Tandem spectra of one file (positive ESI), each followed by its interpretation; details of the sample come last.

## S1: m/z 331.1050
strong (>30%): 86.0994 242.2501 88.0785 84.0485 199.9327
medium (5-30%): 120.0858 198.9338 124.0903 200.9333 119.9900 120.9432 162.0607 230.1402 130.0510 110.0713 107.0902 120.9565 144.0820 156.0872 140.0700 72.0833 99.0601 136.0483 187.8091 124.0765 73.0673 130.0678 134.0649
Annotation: By mass alone: 144.0820 C10H10N+, 130.0510 C5H8NO3+, 124.0765 C7H10NO+, 110.0713 C5H8N3+. Commonly read as 110.0713 (histidine immonium), though other structures fit. Elutes at 0.8 min.

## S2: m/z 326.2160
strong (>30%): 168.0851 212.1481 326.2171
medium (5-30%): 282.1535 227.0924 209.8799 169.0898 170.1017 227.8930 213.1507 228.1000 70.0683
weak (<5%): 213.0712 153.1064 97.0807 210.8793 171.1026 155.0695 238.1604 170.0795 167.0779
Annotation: Formula candidates: C18H32NO2S+, score 0.38. Elutes at 1.3 min.

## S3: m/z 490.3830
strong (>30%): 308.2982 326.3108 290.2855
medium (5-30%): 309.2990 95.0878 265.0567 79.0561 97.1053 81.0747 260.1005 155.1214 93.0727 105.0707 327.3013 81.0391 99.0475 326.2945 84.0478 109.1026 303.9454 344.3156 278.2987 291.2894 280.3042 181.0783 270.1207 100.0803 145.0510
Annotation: By mass alone: 109.1026 C8H13+, 105.0707 C8H9+. Elutes at 1.3 min.

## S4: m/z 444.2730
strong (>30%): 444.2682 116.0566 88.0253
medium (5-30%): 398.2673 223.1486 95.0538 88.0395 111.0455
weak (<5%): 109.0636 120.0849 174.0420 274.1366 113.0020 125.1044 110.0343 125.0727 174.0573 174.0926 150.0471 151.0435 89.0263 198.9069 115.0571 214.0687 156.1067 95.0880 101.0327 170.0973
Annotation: Neutral losses: CH2O2 to 398.2673. By mass alone: 111.0455 C6H7O2+, 88.0395 C3H6NO2+. Elutes at 1.4 min.

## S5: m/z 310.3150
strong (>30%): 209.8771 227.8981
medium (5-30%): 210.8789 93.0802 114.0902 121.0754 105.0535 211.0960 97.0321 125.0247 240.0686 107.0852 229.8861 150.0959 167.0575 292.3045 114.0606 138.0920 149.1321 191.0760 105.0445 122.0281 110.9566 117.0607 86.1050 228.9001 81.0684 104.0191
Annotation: Neutral losses: H2O to 292.3045. Elutes at 1.5 min.

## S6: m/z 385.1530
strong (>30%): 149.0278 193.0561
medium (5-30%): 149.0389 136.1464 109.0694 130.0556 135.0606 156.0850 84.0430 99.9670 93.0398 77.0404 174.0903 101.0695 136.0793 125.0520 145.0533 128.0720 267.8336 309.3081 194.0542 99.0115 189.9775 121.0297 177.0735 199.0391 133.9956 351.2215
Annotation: By mass alone: 128.0720 C6H10NO2+. Elutes at 1.6 min.

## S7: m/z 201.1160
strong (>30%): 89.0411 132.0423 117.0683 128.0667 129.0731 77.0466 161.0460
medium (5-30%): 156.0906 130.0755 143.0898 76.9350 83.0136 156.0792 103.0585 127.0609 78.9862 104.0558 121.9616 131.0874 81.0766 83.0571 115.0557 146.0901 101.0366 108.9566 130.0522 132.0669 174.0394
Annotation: No confident match or formula. Elutes at 1.6 min.

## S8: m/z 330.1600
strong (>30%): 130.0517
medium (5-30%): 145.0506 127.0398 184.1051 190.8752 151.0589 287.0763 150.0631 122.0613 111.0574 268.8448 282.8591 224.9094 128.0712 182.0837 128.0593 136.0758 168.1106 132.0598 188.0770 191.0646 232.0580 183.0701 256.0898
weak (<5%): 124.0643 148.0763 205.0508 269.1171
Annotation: By mass alone: 127.0398 C6H7O3+, 122.0613 C7H8NO+. Elutes at 1.7 min.

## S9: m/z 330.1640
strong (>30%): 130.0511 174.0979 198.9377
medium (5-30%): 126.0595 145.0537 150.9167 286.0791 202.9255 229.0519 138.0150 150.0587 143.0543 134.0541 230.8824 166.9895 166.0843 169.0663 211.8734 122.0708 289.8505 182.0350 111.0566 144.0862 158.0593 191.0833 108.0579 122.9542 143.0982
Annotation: By mass alone: 130.0511 C5H8NO3+, 111.0566 C5H7N2O+. Elutes at 1.7 min.

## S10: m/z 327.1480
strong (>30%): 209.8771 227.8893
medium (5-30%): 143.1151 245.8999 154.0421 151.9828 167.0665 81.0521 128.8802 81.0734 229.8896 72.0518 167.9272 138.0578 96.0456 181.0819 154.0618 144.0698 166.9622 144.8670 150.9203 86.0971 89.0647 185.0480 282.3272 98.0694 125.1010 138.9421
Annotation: By mass alone: 154.0618 C6H8N3O2+, 96.0456 C5H6NO+, 86.0971 C5H12N+. Elutes at 2.0 min.

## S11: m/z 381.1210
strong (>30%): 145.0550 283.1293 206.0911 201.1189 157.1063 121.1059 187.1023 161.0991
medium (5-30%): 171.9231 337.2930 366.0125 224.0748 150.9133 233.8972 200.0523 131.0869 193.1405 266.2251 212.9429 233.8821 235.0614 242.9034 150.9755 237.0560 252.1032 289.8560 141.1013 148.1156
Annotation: Neutral losses: C6H10O4 to 235.0614. By mass alone: 131.0869 C10H11+. Elutes at 2.6 min.

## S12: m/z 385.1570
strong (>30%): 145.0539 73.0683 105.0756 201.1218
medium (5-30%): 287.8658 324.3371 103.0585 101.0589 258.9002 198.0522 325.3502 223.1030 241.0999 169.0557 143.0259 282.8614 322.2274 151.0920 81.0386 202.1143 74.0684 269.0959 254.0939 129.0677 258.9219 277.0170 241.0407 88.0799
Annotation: Ion formula probably C24H21N2O3+. Much of the strong signal is not assigned to this ion. Elutes at 2.7 min.

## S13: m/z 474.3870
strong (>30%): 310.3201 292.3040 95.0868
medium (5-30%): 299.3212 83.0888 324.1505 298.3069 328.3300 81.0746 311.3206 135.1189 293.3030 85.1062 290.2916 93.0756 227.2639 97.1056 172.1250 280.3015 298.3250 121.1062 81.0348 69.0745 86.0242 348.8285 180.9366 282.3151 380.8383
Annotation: By mass alone: 95.0868 C7H11+, 86.0242 C3H4NO2+, 81.0348 C5H5O+. Elutes at 3.2 min.

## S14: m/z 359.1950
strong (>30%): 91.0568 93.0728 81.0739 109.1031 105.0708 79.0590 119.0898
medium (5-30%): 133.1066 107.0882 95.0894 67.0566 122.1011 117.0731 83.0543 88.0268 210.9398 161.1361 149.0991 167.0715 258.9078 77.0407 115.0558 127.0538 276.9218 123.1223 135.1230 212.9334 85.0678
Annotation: By mass alone: 115.0558 C9H7+, 105.0708 C8H9+. Elutes at 3.7 min.

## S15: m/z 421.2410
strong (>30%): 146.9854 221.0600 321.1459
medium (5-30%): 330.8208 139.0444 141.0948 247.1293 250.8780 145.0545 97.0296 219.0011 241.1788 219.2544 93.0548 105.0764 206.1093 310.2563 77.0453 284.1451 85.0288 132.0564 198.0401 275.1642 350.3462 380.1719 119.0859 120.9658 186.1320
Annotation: By mass alone: 132.0564 C7H6N3+, 119.0859 C9H11+, 97.0296 C5H5O2+, 93.0548 C3H9O3+, 85.0288 C4H5O2+. Elutes at 5.9 min.

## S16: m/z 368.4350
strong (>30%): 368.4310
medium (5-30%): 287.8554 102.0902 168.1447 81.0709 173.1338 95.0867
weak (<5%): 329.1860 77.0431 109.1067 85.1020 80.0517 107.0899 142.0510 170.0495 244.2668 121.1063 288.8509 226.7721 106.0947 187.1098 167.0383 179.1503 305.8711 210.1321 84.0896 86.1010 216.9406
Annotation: By mass alone: 142.0510 C6H8NO3+, 95.0867 C7H11+, 85.1020 C6H13+, 81.0709 C6H9+. Elutes at 6.0 min.

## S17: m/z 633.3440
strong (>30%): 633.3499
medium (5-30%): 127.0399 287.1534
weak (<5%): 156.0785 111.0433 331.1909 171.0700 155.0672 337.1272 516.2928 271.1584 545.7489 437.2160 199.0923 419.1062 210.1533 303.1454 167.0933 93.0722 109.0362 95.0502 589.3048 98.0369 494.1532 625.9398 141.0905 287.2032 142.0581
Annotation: By mass alone: 127.0399 C6H7O3+, 95.0502 C6H7O+. Elutes at 6.1 min.

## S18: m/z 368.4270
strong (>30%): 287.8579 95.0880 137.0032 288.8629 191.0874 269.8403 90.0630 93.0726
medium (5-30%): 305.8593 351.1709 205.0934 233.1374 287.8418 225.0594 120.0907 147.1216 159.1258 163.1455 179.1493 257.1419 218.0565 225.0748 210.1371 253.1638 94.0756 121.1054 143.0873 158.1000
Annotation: By mass alone: 163.1455 C7H19N2O2+, 143.0873 C11H11+. Elutes at 6.2 min.

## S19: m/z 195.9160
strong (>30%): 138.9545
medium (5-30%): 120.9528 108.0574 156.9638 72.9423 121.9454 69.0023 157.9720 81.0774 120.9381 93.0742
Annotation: Likely inorganic or metal-containing ion. This scan alone may not settle the call. Elutes at 6.5 min.

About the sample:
Organism or sample type: Bacillus velezensis and Rhizoctonia solani
Acquired on: Xevo G2 Q-Tof
Preparation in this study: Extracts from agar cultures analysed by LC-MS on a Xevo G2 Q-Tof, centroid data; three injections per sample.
Sample metadata: treatment: co-culture with R. solani; setting: co-culture zone, pathogen side
Study: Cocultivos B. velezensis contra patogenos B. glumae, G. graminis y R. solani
Keywords: coculture
Repository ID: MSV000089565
